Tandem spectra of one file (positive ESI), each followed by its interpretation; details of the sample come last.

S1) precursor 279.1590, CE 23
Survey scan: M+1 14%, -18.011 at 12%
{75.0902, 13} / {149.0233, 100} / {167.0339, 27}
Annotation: Likely formula C16H22O4 ([M+H]+, ion C16H23O4+). (p = 0.71). Retention time: 1059 s.
Peaks: m/z 149.0233 C8H5O3+; m/z 167.0339 C8H7O4+
Possible structures for C16H22O4 [M+H]+ (probability): Diisobutyl phthalate, CC(C)COC(=O)c1ccccc1C(=O)OCC(C)C 0.30; Octyl hydrogen phthalate, CCCCCCCCOC(=O)c1ccccc1C(=O)O 0.06; MEHP, CCCCC(CC)COC(=O)c1ccccc1C(=O)O 0.05; Dibutyl phthalate, CCCCOC(=O)c1ccccc1C(=O)OCCCC 0.03; other 0.56

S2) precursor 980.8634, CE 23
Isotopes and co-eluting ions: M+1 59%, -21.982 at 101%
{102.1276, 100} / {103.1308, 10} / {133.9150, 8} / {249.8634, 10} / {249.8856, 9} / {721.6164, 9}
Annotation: Best ion formula, uncertain: C63H114NO6+. (p = 0.81). Retention time: 1065 s.

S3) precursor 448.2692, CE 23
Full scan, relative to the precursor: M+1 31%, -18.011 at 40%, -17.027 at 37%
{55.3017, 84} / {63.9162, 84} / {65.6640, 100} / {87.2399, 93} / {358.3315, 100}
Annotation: Best ion formula, uncertain: C25H38NO6+. Another ion of the same compound would help confirm this. Much of the strong signal is not assigned to this ion. Retention time: 1073 s.

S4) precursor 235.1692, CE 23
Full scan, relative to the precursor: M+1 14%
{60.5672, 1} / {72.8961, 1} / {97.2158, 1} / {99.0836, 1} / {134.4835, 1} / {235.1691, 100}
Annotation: Best ion formula, uncertain: C15H23O2+. This scan alone may not settle the call. Retention time: 1080 s.

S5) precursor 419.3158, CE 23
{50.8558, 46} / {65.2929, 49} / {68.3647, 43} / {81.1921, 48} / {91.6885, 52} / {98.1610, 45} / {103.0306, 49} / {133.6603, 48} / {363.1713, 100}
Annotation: Best ion formula, uncertain: C26H43O4+. This scan alone may not settle the call. Much of the strong signal is not assigned to this ion. The spectrum may be mixed. Retention time: 1081 s.

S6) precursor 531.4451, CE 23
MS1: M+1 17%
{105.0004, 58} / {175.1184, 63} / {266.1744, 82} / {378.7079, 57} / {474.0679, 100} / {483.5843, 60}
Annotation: The ion is C30H60NO6+. What was isolated is the M+1 isotope of that ion. Retention time: 1088 s.

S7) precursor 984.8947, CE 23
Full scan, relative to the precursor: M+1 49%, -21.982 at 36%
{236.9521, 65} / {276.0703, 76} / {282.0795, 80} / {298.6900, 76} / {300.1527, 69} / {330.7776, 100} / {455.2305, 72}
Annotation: Best ion formula, uncertain: C63H118NO6+. This scan alone may not settle the call. Much of the strong signal is not assigned to this ion. Retention time: 1091 s.

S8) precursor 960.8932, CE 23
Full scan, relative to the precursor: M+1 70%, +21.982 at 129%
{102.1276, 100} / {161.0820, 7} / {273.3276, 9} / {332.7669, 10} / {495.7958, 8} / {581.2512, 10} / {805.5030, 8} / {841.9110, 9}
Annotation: Best ion formula, uncertain: C61H118NO6+. This scan alone may not settle the call. (p = 0.81). Retention time: 1092 s.
Peaks: m/z 841.9110 C59H117O+

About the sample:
Species: Homo sapiens
MS platform: Thermo Orbitrap Exploris 240
Preparation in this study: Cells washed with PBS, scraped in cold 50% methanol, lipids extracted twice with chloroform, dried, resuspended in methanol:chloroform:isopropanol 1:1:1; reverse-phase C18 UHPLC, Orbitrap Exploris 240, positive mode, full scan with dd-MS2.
Treatment: mock infection
Material: cultured fibroblast cells
Time: 24 hours post infection
Strain: HFF-hTERT fibroblasts
Run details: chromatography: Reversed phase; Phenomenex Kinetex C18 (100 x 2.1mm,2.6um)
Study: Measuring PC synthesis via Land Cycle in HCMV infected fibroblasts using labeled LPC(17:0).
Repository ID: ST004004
